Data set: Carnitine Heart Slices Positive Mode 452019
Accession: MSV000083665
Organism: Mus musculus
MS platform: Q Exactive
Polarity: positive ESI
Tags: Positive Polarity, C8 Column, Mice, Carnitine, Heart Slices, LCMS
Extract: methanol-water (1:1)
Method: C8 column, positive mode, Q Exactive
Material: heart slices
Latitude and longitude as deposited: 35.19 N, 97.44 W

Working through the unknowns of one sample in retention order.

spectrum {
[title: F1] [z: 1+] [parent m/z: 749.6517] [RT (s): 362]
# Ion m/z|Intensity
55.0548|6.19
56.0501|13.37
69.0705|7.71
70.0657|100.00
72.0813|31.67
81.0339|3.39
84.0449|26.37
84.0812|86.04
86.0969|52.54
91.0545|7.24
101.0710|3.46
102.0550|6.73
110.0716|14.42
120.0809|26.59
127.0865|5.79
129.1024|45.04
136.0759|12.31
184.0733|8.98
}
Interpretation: By mass alone: 120.0809 C8H10N+, 110.0716 C5H8N3+, 102.0550 C4H8NO2+, 91.0545 C7H7+, 86.0969 C5H12N+, 84.0812 C5H10N+, 84.0449 C4H6NO+, 72.0813 C4H10N+, 70.0657 C4H8N+, 69.0705 C5H9+, 56.0501 C3H6N+, 55.0548 C4H7+.

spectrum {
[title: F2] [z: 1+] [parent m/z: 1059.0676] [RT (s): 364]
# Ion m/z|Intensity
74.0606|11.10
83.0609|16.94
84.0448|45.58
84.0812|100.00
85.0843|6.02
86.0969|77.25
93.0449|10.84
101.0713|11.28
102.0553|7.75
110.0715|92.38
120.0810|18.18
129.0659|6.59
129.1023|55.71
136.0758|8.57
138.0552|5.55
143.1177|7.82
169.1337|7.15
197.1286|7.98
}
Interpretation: By mass alone: 129.0659 C5H9N2O2+, 120.0810 C8H10N+, 110.0715 C5H8N3+, 102.0553 C4H8NO2+, 101.0713 C4H9N2O+, 93.0449 C5H5N2+, 86.0969 C5H12N+, 84.0812 C5H10N+, 84.0448 C4H6NO+, 83.0609 C4H7N2+, 74.0606 C3H8NO+.

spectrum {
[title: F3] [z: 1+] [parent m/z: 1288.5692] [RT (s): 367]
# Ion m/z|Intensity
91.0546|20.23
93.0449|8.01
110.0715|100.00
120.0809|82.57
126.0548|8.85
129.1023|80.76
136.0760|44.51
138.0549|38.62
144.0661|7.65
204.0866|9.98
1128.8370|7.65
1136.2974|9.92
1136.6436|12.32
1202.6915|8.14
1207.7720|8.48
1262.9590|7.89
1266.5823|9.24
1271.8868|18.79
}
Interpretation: By mass alone: 144.0661 C6H10NO3+, 136.0760 C8H10NO+, 120.0809 C8H10N+, 110.0715 C5H8N3+, 93.0449 C5H5N2+, 91.0546 C7H7+.

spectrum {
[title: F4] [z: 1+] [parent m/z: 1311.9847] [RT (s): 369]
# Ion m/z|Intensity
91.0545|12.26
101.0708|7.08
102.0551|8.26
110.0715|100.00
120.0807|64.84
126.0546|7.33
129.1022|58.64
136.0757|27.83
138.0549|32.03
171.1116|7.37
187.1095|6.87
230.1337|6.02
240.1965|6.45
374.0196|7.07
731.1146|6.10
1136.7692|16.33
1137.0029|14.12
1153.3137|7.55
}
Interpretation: By mass alone: 120.0807 C8H10N+, 110.0715 C5H8N3+, 102.0551 C4H8NO2+, 101.0708 C4H9N2O+, 91.0545 C7H7+.
